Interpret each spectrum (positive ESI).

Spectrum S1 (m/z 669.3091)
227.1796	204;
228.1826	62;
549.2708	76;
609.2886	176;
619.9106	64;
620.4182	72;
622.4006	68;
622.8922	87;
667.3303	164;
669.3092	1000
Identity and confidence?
Best ion formula, uncertain: C31H50NaO14+. This scan alone may not settle the call. RT 346 s.

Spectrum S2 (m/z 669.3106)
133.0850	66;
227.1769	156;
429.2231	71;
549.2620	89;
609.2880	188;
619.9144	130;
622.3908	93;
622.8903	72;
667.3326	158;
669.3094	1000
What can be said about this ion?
Best ion formula, uncertain: C31H50NaO14+. This scan alone may not settle the call. Estimated probability 0.84. RT 344 s.
Peak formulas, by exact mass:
- 133.0850 C6H13O3+
- 429.2231 C23H34NaO6+
- 549.2620 C27H42NaO10+
- 669.3094 precursor

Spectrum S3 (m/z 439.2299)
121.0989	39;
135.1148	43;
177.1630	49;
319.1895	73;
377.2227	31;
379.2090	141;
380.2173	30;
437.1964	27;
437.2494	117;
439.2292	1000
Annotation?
Best ion formula, uncertain: C21H36NaO8+. Estimated probability 0.79. RT 343 s.
Peak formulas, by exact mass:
- 177.1630 C13H21+
- 319.1895 C19H27O4+
- 439.2292 precursor

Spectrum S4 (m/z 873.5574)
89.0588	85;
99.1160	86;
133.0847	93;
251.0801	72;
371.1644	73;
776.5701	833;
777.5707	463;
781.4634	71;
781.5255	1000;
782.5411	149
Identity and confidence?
Fragments with one fitting formula: 99.1160 C7H15+, 89.0588 C4H9O2+. No formula scored well. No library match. RT 342 s.

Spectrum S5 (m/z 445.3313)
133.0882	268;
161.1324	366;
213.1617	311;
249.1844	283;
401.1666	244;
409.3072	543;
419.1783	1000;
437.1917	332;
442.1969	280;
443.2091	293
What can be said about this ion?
Best ion formula, uncertain: C28H45O4+. Much of the strong signal is not assigned to this ion. RT 340 s.

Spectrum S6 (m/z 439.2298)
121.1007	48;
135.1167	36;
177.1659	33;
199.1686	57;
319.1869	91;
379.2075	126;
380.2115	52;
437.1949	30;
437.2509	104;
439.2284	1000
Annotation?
Best ion formula, uncertain: C21H36NaO8+. This scan alone may not settle the call. Estimated probability 0.82. RT 341 s.
Peak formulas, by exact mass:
- 121.1007 C9H13+
- 135.1167 C10H15+
- 199.1686 C12H23O2+
- 379.2075 C19H32NaO6+ (loss of C2H4O2)
- 439.2284 precursor

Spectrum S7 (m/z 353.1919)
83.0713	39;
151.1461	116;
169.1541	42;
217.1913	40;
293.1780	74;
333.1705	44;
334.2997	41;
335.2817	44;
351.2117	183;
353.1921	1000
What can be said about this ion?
Best ion formula, uncertain: C17H30NaO6+. This scan alone may not settle the call. RT 344 s.

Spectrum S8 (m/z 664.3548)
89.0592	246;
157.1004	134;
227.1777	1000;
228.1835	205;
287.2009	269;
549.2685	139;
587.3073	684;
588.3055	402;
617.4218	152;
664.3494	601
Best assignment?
Best ion formula, uncertain: C31H54NO14+. Another ion of the same compound would help confirm this. Estimated probability 0.74. RT 346 s.
Peak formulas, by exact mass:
- 89.0592 C4H9O2+
- 157.1004 C12H13+
- 227.1777 C17H23+
- 287.2009 C19H27O2+
- 549.2685 C29H41O10+
- 587.3073 C29H47O12+ (loss of C2H7NO2)
- 664.3494 precursor

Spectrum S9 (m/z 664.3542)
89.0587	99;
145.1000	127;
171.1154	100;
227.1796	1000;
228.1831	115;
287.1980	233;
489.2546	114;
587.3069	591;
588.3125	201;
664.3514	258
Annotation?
Best ion formula, uncertain: C31H54NO14+. Another ion of the same compound would help confirm this. Estimated probability 0.83. RT 345 s.
Peak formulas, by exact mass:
- 89.0587 C4H9O2+
- 145.1000 C11H13+
- 171.1154 C13H15+
- 227.1796 C17H23+
- 287.1980 C19H27O2+
- 587.3069 C29H47O12+ (loss of C2H7NO2)
- 664.3514 precursor

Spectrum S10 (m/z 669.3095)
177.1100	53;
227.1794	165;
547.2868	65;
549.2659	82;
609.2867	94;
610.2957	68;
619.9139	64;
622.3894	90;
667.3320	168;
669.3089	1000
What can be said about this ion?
Best ion formula, uncertain: C31H50NaO14+. This scan alone may not settle the call. Estimated probability 0.84. RT 345 s.
Peak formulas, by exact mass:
- 227.1794 C17H23+
- 609.2867 C29H46NaO12+ (loss of C2H4O2)
- 669.3089 precursor

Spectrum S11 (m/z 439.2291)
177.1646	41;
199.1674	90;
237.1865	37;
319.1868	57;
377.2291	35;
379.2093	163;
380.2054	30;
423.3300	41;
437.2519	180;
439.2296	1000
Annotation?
Best ion formula, uncertain: C21H36NaO8+. This scan alone may not settle the call. RT 340 s.

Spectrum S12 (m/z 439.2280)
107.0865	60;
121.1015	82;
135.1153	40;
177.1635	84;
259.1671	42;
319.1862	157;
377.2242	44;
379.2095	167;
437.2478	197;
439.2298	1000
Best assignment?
Best ion formula, uncertain: C21H36NaO8+. This scan alone may not settle the call. Estimated probability 0.88. RT 344 s.
Peak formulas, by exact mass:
- 121.1015 C9H13+
- 135.1153 C10H15+
- 177.1635 C13H21+
- 259.1671 C15H24NaO2+
- 319.1862 C17H28NaO4+
- 439.2298 precursor

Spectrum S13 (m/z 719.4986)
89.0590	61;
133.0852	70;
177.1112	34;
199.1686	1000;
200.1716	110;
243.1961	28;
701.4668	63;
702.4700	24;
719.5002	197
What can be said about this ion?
[M+NH4]+ of C34H68O14; best candidate, uncertain: CCCCCCCCCC(=O)OCCOCCOCCOCCOCCOCCOCCOCCOCCOCCOCCOCCO. Likely class: Fatty Acyls. What was isolated is the M+1 isotope of that ion. Estimated probability 0.54. RT 337 s.

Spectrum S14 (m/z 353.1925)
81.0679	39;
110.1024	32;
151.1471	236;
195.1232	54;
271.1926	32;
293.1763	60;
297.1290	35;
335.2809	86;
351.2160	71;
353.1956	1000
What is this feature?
Precursor loses C4H8 to 297.1290. Fragments with one fitting formula: 151.1471 C11H19+. No formula scored well. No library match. RT 345 s.

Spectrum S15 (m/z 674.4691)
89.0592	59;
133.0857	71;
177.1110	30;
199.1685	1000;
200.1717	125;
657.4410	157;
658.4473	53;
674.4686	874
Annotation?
Likely CCCCCCCCCC(=O)OCCOCCOCCOCCOCCOCCOCCOCCOCCOCCOCCO (C32H64O13, [M+NH4]+). Likely class: Fatty Acyls. Estimated probability 0.76. RT 336 s.
Peak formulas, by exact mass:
- 89.0592 C4H9O2+
- 133.0857 C6H13O3+
- 199.1685 C12H23O2+
- 657.4410 C32H65O13+ (loss of NH3)
- 674.4686 precursor
Structure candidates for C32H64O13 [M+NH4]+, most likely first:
- 76% CCCCCCCCCC(=O)OCCOCCOCCOCCOCCOCCOCCOCCOCCOCCOCCO
- 24% none of these

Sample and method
Source: Homo sapiens
Acquired on: maXis impact HD
Sample: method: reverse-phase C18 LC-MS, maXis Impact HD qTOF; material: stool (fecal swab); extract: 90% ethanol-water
Data set: American Gut Phase 1 - Metabolomics
Repository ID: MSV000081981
